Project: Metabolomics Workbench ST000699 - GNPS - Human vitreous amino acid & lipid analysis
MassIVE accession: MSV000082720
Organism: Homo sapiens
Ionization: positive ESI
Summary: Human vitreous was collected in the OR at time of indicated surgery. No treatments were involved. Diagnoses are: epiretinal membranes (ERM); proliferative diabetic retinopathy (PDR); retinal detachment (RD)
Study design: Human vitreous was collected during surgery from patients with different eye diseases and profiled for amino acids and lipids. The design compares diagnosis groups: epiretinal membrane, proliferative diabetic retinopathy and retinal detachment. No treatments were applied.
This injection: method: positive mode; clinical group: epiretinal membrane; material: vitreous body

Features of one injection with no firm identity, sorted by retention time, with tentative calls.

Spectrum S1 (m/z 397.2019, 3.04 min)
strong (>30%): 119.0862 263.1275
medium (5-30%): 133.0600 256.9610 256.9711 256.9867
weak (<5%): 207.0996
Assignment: Ion formula C24H29O5+; adduct and structure open. Estimated probability 0.94.
Ranked candidates for C24H30O6 [M+H-H2O]+: Dimethyldibenzylidene sorbitol, Cc1ccc(C2OC3COC(c4ccc(C)c(C)c4)OC3C(C(O)CO)O2)cc1C: 21% | Cc1ccc(C)c(C2OC3COC(c4cc(C)ccc4C)OC3C(C(O)CO)O2)c1: 4% | other: 75%
Fragment ions: 263.1275: C15H19O4+ | 119.0862: C9H11+

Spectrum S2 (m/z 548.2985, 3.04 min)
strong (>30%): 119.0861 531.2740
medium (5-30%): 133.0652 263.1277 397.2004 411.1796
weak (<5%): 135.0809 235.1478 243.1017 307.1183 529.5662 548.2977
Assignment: C33H42NO6+; most likely C33H38O6 as [M+NH4]+. No structure assigned. Estimated probability 0.90.
Fragment ions: 548.2977: precursor | 531.2740: C33H39O6+ (loss of NH3) | 411.1796: C24H27O6+ | 397.2004: C24H29O5+ | 263.1277: C15H19O4+ | 133.0652: C9H9O+ | 119.0861: C9H11+

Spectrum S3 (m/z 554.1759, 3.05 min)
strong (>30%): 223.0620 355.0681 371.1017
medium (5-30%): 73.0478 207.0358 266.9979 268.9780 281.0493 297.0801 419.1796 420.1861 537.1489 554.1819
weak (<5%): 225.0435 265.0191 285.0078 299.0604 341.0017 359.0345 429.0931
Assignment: Losses from the precursor: NH3 to 537.1489.

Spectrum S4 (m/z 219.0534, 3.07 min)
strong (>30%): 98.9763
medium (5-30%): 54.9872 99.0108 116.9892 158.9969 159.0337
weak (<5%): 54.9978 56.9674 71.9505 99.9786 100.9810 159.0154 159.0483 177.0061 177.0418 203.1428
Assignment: Reads as metal adduct ion. Estimated probability 0.60.

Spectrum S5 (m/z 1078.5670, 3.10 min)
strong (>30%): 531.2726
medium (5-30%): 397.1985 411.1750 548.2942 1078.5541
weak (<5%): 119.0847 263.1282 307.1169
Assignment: Best ion formula, uncertain: C66H80NO12+. Another ion of the same compound would help confirm this. Some main peaks are unassigned, so the spectrum may be mixed.

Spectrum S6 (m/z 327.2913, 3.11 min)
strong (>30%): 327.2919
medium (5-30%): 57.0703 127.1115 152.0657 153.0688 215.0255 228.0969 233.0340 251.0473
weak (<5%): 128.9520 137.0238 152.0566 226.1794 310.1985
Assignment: Best ion formula, uncertain: C20H39O3+. This scan alone may not settle the call.

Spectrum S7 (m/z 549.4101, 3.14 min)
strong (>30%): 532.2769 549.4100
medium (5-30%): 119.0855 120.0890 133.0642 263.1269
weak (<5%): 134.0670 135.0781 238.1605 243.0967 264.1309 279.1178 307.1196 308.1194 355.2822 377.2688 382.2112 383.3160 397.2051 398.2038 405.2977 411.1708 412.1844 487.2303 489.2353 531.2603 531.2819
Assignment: Best ion formula, uncertain: C31H58NaO6+.

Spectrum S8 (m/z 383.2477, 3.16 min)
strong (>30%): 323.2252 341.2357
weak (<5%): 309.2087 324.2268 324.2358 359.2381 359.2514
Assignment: Tentative formulas, best first: C19H35N4O2S+, score 0.09.
